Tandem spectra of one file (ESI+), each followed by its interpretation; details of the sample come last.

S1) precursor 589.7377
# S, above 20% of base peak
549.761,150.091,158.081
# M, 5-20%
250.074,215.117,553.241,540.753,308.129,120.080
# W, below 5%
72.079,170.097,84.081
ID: By mass alone: 158.081 C7H12NO3+, 150.091 C9H12NO+, 120.080 C8H10N+. It comes off at 7.1 min.

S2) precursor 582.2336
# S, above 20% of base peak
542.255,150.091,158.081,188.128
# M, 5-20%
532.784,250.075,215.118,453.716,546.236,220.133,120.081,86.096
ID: By mass alone: 158.081 C7H12NO3+, 120.081 C8H10N+, 86.096 C5H12N+. It comes off at 7.1 min.

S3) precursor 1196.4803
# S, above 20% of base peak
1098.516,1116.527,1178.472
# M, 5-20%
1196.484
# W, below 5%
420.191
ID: Losses from the precursor: H2O to 1178.472, SO3 to 1116.527. It comes off at 7.2 min.

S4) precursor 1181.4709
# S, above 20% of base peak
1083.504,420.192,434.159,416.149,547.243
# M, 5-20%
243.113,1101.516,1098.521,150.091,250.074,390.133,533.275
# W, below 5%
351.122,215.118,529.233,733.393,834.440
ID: Losses from the precursor: SO3 to 1101.516. By mass alone: 150.091 C9H12NO+. It comes off at 7.2 min.

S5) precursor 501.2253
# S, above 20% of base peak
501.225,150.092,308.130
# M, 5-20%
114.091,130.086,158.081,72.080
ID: Formula candidates: C23H37N2O8S+, score 0.15. By mass alone: 150.092 C9H12NO+, 130.086 C6H12NO2+, 114.091 C6H12NO+. It comes off at 6.2 min.

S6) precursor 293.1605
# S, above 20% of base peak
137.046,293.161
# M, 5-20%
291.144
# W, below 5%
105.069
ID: Ion C14H21N4O3+, likely [M+H]+ of C14H20N4O3; structure open. (p = 0.77). It comes off at 5.9 min.
Ranked candidates for C14H20N4O3 [M+H]+: 0.07 CCC(C)Oc1ncnc2c1ncn2C1CCC(CO)O1 | 0.04 CC(C)COc1ncnc2c1ncn2C1CCC(CO)O1 | 0.04 [(2S,5R)-5-(6-butoxypurin-9-yl)oxolan-2-yl]methanol, CCCCOc1ncnc2c1ncn2C1CCC(CO)O1 | 0.85 something else
Fragment ions: 293.161 C14H21N4O3+ (precursor) | 137.046 C5H5N4O+ | 105.069 C8H9+

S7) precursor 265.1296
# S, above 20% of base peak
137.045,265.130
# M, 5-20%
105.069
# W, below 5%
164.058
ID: Tentative composition C12H17N4O3+. (p = 0.51). It comes off at 5.8 min.
Ranked candidates for C12H16N4O3 [M+H]+: 0.28 9-[3-ethyl-5-(hydroxymethyl)oxolan-2-yl]-1H-purin-6-one, CCC1CC(CO)OC1n1cnc2c(=O)[nH]cnc21 | 0.72 something else
Fragment ions: 265.130 C12H17N4O3+ (precursor) | 137.045 C5H5N4O+ | 105.069 C8H9+

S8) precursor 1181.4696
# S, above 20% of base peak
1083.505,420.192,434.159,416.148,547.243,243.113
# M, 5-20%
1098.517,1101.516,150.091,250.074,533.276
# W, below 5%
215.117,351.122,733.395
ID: Losses from the precursor: SO3 to 1101.516. By mass alone: 150.091 C9H12NO+. It comes off at 7.1 min.

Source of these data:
Organism: Dichothrix
Instrument: impact II
Preparation in this study: Organic extracts (MeOH; BuOH and EtOAc fractions of Dichothrix) analyzed by LC-MS/MS on a Bruker impact II.
Sample: extract: butanol
Title: Sea Urchin Feeding studies
Accession: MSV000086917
